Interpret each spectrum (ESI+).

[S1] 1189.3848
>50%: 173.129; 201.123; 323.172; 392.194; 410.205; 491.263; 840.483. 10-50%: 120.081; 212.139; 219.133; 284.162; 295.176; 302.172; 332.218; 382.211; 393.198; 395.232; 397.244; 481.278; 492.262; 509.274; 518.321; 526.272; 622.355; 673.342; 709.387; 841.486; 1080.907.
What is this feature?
Small ions: 173.129 C8H17N2O2+, 120.081 C8H10N+. Possible markers: 120.081 (phenylalanine immonium). No confident formula. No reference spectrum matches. tR 322 s.

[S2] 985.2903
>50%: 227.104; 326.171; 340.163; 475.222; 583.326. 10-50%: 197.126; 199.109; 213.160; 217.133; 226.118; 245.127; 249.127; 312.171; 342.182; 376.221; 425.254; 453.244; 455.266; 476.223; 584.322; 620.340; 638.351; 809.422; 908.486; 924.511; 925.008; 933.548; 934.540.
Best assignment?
No confident formula. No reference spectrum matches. tR 329 s.

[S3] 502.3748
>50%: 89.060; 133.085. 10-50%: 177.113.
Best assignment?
The ion is C27H52NO7+. tR 427 s.

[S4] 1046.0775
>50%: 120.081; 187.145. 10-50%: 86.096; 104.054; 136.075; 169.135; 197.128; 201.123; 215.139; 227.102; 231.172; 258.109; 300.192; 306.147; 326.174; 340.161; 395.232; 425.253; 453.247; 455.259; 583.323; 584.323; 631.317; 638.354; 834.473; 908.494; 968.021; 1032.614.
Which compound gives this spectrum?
Small ions: 136.075 C8H10NO+, 120.081 C8H10N+, 86.096 C5H12N+. Possible markers: 136.075 (tyrosine immonium), 120.081 (phenylalanine immonium), 86.096 (leucine or isoleucine immonium). No confident formula. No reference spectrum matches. tR 332 s.

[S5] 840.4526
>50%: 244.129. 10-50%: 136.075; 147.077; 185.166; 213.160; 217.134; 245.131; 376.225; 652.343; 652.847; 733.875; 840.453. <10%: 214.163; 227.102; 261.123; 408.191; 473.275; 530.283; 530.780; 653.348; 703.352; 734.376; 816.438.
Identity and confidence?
Small ions: 147.077 C5H11N2O3+, 136.075 C8H10NO+. Possible markers: 136.075 (tyrosine immonium). No confident formula. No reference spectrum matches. tR 260 s.

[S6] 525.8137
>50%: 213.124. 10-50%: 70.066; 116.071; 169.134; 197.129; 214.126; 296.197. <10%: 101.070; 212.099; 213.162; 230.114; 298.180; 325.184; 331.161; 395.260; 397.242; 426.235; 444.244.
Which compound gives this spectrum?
Small ions: 169.134 C9H17N2O+, 116.071 C5H10NO2+. No confident formula. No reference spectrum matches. tR 234 s.

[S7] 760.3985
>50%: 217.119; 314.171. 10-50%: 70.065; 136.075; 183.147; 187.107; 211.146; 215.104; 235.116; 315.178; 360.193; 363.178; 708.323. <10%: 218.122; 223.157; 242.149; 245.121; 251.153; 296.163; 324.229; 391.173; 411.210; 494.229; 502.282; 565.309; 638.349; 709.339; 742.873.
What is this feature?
Small ions: 136.075 C8H10NO+, 70.065 C4H8N+. Possible markers: 136.075 (tyrosine immonium), 70.065 (proline immonium). No confident formula. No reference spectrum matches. tR 291 s.

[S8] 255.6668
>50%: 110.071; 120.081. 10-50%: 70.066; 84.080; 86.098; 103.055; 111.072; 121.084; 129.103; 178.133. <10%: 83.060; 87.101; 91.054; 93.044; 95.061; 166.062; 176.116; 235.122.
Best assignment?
No confident formula. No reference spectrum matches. tR 200 s.

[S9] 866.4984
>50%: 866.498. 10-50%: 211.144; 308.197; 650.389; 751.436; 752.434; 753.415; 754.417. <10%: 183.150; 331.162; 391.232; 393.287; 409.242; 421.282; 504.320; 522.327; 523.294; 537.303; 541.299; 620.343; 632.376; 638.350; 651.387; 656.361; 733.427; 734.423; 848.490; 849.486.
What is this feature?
Tentatively CCC(C)C(N)C(=O)N1CCCC1C(=O)N1CCCC1C(=O)NC(CC(C)C)C(=O)NC(C(=O)NC(CCC(N)=O)C(=O)NC(C(=O)N1CCCC1C(=O)O)C(C)O)C(C)O or a related isomer (C40H67N9O12, [M+H]+). Likely class: Polypeptides. tR 228 s.
Candidates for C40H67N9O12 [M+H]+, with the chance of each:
CCC(C)C(N)C(=O)N1CCCC1C(=O)N1CCCC1C(=O)NC(CC(C)C)C(=O)NC(C(=O)NC(CCC(N)=O)C(=O)NC(C(=O)N1CCCC1C(=O)O)C(C)O)C(C)O, p=10%
none of these, p=90%

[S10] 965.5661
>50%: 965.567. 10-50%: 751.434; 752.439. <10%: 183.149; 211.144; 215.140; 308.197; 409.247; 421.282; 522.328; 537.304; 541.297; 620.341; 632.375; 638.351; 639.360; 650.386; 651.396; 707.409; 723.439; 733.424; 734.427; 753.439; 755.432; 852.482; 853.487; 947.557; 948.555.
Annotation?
Precursor loses H2O to 947.557. C45H77N10O13+; most likely C45H76N10O13 as [M+H]+. No structure assigned. Likely class: Polypeptides. tR 239 s.
Candidates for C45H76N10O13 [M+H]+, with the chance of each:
CCC(C)C(N)C(=O)N1CCCC1C(=O)N1CCCC1C(=O)NC(CC(C)C)C(=O)NC(C(=O)NC(CCC(N)=O)C(=O)NC(C(=O)N1CCCC1C(=O)NC(C(=O)O)C(C)C)C(C)O)C(C)O, p=51%
none of these, p=49%

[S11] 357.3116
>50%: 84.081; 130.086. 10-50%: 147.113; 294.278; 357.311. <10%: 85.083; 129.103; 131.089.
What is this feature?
C20H41N2O3+; most likely C20H40N2O3 as [M+H]+. No structure assigned. Likely class: Carboxylic acids and derivatives. tR 377 s.
Candidates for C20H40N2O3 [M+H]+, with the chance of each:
N6-myristoyl lysine, CCCCCCCCCCCCCC(=O)NCCCCC(N)C(=O)O, p=13%
Lys-C14:0, CCCCCCCCCCCCCC(=O)NC(CCCCN)C(=O)O, p=13%
none of these, p=74%

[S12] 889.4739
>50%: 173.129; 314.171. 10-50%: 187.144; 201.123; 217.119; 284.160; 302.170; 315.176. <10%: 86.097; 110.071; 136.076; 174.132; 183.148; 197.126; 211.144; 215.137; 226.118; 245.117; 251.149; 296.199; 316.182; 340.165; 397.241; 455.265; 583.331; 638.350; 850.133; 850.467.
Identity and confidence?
Small ions: 173.129 C8H17N2O2+, 136.076 C8H10NO+, 110.071 C5H8N3+, 86.097 C5H12N+. No confident formula. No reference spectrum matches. tR 301 s.

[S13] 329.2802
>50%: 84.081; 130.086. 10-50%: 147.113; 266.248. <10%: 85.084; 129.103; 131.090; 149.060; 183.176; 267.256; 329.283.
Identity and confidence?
Tentatively Lauroyl Lysine, CCCCCCCCCCCC(=O)NCCCCC(N)C(=O)O or a related isomer (C18H36N2O3, [M+H]+). Likely class: Carboxylic acids and derivatives. tR 339 s.
Candidates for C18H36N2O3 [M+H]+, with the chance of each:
Lauroyl Lysine, CCCCCCCCCCCC(=O)NCCCCC(N)C(=O)O, p=63%
Lys-C12:0, CCCCCCCCCCCC(=O)NC(CCCCN)C(=O)O, p=10%
none of these, p=27%

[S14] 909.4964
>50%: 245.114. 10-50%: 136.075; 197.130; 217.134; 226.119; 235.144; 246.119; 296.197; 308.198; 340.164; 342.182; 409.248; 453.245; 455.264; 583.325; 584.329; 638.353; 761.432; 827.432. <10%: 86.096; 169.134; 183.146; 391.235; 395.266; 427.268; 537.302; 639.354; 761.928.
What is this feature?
Small ions: 169.134 C9H17N2O+. No confident formula. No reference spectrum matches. tR 303 s.

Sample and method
Source given for the study: food metagenome
Instrument: maXis
Method: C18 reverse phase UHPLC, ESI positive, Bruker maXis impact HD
Material: Cheese_cow_semi_hard_or_soft
Extract: ethanol-water (19:1)
Setting: solid material, frozen
Data set: GFOP - Food - Beverage - Data set 1
MassIVE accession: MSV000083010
